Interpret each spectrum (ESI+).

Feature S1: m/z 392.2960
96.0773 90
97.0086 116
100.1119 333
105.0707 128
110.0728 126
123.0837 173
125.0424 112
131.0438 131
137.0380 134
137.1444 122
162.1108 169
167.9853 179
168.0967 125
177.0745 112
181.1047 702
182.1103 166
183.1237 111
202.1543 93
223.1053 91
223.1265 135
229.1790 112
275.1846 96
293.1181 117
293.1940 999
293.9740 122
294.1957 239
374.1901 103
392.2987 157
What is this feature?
By mass alone: 105.0707 C8H9+, 100.1119 C6H14N+. tR 8.0 min.

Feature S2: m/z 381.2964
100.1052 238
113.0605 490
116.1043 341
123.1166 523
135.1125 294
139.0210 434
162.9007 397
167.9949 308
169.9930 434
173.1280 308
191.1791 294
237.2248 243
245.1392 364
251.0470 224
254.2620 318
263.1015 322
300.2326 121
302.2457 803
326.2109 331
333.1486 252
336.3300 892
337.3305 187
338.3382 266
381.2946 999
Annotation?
By mass alone: 123.1166 C9H15+, 113.0605 C6H9O2+. tR 7.9 min.

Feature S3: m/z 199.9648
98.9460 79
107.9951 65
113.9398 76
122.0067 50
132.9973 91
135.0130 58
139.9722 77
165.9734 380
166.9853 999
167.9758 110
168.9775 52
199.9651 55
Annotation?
Best ion formula, uncertain: C7H6NS3+. A better scan would help confirm this. Confidence 0.73. tR 8.1 min.

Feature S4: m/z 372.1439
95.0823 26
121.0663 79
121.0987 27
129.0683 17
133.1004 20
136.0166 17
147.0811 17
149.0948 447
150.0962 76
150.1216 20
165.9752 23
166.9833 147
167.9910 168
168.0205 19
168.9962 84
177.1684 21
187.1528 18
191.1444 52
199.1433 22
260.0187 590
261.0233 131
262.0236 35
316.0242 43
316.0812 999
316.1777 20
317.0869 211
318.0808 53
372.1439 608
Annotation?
C21H26NOS2+; most likely C21H25NOS2 as [M+H]+. No structure assigned. A better scan would help confirm this. Confidence 0.86. tR 7.8 min.
Ranked candidates for C21H25NOS2 [M+H]+: CC(C)(C)c1cc(Sc2nc3ccccc3s2)cc(C(C)(C)C)c1O (in silico): 15%; CC(C)(C)c1cc(Sc2nc3ccccc3s2)c(O)c(C(C)(C)C)c1 (in silico): 3%; not listed: 82%

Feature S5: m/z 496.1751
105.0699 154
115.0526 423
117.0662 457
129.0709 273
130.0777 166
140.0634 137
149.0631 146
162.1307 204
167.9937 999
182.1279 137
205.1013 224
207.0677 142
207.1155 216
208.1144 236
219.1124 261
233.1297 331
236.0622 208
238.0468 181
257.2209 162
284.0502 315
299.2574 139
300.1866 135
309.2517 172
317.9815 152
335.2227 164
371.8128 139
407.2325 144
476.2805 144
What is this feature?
By mass alone: 129.0709 C10H9+, 105.0699 C8H9+. tR 7.8 min.

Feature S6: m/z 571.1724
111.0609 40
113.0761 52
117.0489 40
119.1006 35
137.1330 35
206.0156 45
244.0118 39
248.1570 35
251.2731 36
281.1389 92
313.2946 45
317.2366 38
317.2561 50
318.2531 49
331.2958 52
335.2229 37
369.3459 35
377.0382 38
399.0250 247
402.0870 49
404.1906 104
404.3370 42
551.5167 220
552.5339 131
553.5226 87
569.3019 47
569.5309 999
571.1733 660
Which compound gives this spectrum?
Best ion formula, uncertain: C27H36N2NaO4S3+. Another ion of the same compound would help confirm this. tR 7.7 min.

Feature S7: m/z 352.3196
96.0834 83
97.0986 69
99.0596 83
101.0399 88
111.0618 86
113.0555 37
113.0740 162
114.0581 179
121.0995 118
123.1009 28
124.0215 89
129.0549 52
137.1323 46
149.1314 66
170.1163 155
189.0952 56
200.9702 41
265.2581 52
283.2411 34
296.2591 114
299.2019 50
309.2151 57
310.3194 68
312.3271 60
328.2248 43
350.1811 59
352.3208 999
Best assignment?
Mass differences fit C4H8 to 296.2591. By mass alone: 137.1323 C10H17+. tR 7.9 min.

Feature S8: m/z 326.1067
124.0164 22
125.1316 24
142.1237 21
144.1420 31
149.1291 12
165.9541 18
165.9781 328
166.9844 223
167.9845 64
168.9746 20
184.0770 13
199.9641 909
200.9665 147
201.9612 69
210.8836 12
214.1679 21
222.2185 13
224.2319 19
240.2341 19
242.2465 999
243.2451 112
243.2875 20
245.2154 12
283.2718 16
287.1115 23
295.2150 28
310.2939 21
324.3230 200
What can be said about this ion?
Best ion formula, uncertain: C16H24NS3+. Confidence 0.53. tR 8.0 min.

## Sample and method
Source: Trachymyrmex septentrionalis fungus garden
MS platform: maXis
Study design: Fungus garden extracts from Trachymyrmex septentrionalis ant colonies were profiled by LC-MS/MS to test an ion identity networking workflow. The design is observational across colonies, with methanol blanks and a standard mix.
Latitude and longitude as deposited: 34.58 N, 78.45 W
Extract: dichloromethane-methanol 2:1
Method: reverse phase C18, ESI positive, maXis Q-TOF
Material: fungus garden
Dataset: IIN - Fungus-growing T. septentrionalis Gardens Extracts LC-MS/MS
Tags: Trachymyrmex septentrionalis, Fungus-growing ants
